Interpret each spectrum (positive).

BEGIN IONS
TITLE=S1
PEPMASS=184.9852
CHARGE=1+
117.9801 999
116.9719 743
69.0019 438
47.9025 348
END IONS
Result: Likely inorganic or metal-containing ion. (p = 0.65). Retention 7.5 min. CE 50.

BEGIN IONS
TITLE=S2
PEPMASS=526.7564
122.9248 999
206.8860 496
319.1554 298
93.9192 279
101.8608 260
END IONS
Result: Likely inorganic or metal-containing ion. (p = 0.65). Retention 7.5 min. CE 50.

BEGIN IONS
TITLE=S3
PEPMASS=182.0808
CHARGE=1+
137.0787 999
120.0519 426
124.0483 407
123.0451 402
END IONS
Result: Composition C9H12NO3+; not identified further. This scan alone may not settle the call. Much of the strong signal is not assigned to this ion. Retention 7.5 min. CE 50.

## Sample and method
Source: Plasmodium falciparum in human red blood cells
Acquired on: Thermo Orbitrap Exploris 240
This injection: strain: PfD7-GFP; health: infected; material: red blood cells; treatment: vehicle (DMSO); time: 8 h; chromatography: HILIC; Atlantis Premier BEH Z-HILIC (100 x 2.1mm, 1.7um)
Dataset: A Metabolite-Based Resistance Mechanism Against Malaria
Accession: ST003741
